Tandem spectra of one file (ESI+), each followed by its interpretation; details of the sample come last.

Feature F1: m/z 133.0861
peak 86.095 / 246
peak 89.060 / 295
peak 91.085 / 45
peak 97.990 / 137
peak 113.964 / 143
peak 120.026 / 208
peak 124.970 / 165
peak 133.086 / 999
Small ions: 89.060 C4H9O2+. Often a marker: 89.060 (polyethylene glycol unit); isomers are possible. No confident formula. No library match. It comes off at 128 s.

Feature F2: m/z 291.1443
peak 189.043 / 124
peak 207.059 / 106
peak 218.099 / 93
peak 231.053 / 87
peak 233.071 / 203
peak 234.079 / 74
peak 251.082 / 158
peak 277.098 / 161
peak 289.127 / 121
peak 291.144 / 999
No confident formula. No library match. It comes off at 197 s.

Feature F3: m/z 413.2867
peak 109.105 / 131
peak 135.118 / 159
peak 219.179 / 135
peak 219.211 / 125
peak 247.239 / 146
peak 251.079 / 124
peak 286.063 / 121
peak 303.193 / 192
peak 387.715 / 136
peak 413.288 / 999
Small ions: 135.118 C10H15+. No confident formula. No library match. It comes off at 418 s.

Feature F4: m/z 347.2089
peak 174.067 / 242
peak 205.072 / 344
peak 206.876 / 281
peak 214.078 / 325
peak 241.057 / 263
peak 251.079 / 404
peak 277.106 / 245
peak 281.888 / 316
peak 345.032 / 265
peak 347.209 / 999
No confident formula. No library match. It comes off at 404 s.

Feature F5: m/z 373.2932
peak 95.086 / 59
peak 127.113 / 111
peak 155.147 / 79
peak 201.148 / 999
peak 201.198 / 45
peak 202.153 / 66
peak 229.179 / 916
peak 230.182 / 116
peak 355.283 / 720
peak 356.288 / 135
Ion formula probably C21H41O5+. It comes off at 453 s.
Peak assignments: 355.283 = C21H39O4+ (H2O lost); 229.179 = C13H25O3+; 201.148 = C11H21O3+; 127.113 = C8H15O+; 95.086 = C7H11+

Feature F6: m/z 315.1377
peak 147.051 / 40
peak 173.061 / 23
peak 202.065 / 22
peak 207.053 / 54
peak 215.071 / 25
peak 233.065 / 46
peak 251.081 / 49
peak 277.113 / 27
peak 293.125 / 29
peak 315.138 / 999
No confident formula. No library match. It comes off at 154 s.

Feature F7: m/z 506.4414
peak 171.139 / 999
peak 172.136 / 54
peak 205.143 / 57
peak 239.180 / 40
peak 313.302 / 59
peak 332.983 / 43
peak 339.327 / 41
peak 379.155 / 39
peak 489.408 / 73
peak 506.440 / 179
Tentative formulas, best first: C28H60NO6+ (39% of fragment height). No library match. It comes off at 522 s.

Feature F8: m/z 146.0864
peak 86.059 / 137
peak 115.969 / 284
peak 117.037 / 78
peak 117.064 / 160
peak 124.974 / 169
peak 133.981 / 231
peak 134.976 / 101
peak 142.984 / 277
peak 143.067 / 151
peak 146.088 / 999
No confident formula. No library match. It comes off at 58 s.

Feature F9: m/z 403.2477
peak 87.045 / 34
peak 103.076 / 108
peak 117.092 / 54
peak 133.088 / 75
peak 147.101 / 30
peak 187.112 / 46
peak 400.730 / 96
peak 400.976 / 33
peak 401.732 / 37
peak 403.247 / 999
Small ions: 87.045 C4H7O2+. No confident formula. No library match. It comes off at 311 s.

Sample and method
Source: Homo sapiens
Instrument: maXis
Clinical group: healthy
Method: C18 reverse phase, ESI positive, maXis
Material: facial skin swab
Extract: ethanol-water 1:1
Title: Shiseido skin samples
MassIVE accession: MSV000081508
